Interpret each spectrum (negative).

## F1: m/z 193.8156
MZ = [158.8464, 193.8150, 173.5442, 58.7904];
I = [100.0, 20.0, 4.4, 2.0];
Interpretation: Reads as inorganic or metal-containing ion. This scan alone may not settle the call. Elutes at 0.8 min. CE 35.

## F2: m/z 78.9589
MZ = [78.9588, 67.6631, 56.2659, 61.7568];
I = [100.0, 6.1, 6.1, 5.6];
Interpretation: Tentative composition O3P-. Possibly formed in the source. Elutes at 0.8 min. CE 35.

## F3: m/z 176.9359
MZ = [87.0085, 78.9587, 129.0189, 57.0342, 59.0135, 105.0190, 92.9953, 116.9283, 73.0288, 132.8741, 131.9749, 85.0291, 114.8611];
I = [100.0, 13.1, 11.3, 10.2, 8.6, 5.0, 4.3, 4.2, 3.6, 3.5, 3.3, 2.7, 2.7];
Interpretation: Precursor loses H3PO4 to 78.9587. Elutes at 0.8 min. CE 35.

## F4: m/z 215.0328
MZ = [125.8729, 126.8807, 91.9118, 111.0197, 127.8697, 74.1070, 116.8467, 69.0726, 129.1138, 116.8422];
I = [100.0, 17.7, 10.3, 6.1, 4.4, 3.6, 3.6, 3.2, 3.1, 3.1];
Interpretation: Reads as inorganic or metal-containing ion. The spectrum may be mixed. Elutes at 0.8 min. CE 35.

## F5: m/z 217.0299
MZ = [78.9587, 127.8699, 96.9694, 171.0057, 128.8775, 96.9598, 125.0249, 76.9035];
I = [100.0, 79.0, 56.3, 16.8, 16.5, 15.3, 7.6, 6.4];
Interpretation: Reads as inorganic or metal-containing ion. Elutes at 0.8 min. CE 35.

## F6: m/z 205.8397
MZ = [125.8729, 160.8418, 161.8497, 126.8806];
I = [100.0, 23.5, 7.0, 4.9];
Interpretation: Reads as inorganic or metal-containing ion. Elutes at 0.8 min. CE 35.

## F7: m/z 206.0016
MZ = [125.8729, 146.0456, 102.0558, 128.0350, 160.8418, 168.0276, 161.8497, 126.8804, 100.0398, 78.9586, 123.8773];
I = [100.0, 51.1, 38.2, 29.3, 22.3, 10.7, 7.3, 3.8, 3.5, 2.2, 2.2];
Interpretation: No confident match or formula. Elutes at 0.8 min. CE 35.

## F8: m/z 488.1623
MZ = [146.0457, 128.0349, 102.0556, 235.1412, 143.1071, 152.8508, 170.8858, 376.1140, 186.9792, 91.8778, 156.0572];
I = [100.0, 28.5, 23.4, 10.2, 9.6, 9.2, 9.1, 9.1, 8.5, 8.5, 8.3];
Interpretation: Not annotated. Elutes at 0.8 min. CE 35.

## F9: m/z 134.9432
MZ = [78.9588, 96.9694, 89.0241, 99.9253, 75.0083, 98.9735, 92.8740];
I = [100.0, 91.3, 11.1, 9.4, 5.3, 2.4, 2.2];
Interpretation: Reads as inorganic or metal-containing ion. The spectrum may be mixed. Elutes at 0.8 min. CE 35.

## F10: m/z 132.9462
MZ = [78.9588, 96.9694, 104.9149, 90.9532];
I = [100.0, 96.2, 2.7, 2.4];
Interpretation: Reads as inorganic or metal-containing ion. This scan alone may not settle the call. Elutes at 0.8 min. CE 35.

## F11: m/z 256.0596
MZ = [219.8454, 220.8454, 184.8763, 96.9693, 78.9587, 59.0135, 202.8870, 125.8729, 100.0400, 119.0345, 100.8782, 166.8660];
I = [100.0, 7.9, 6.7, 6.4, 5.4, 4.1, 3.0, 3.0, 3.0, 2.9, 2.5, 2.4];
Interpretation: Reads as inorganic or metal-containing ion. Elutes at 0.8 min. CE 35.

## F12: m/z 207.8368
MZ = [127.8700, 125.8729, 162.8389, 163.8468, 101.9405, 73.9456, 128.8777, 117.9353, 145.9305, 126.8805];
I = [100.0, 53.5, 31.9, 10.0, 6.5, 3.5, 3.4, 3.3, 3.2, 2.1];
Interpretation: Reads as inorganic or metal-containing ion. Elutes at 0.8 min. CE 35.

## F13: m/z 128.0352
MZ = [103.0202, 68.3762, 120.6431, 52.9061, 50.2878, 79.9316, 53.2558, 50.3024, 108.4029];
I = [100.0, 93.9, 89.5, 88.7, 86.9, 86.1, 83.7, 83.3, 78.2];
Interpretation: Tentative composition C5H6NO3-. Some main peaks are unassigned, so the spectrum may be mixed. Elutes at 0.8 min. CE 35.

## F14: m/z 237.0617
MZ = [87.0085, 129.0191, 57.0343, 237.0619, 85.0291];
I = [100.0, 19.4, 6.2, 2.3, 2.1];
ann = ["C3H3O3- (loss of C5H10O5)", "C5H5O4- (loss of C3H8O4)", "C3H5O- (loss of C5H8O7)", "precursor", ""]
Interpretation: [M-H]- of C8H14O8; best candidate, uncertain: O=C(O)C(=O)CC(O)C(O)C(O)C(O)CO. Elutes at 0.8 min. CE 35.
Ranked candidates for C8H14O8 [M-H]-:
- O=C(O)C(=O)CC(O)C(O)C(O)C(O)CO (52%)
- 3-Deoxy-manno-oct-2-ulosonic acid, O=C(O)C1(O)CC(O)C(O)C(C(O)CO)O1 (26%)
- none of these (22%)

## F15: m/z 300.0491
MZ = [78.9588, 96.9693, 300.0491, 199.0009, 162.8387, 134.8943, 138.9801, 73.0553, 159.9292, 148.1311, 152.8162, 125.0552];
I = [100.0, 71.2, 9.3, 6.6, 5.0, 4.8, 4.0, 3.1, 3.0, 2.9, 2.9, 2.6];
ann = ["O3P-", "H2O4P-", "precursor", "C4H8O7P- (loss of C4H7NO2)", "", "", "", "", "", "", "", ""]
Interpretation: [M-H]- of C8H16NO9P; best candidate, uncertain: N-Acetyl-D-Glucosamine 6-Phosphate, CC(=O)NC1C(O)OC(COP(=O)(O)O)C(O)C1O. Elutes at 0.8 min. CE 35.
Ranked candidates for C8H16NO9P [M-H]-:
- N-Acetyl-D-Glucosamine 6-Phosphate, CC(=O)NC1C(O)OC(COP(=O)(O)O)C(O)C1O (61%)
- CC(=O)NC(C=O)C(O)C(O)C(O)COP(=O)(O)O (7%)
- none of these (32%)

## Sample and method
Source: Vibrio cholerae
Mass spectrometer: Thermo Fusion Orbitrap
This injection: strain: N16961 background; material: bacterial cells; method: rp neg; genotype: wild type; sample source: Bacterial origin
Title: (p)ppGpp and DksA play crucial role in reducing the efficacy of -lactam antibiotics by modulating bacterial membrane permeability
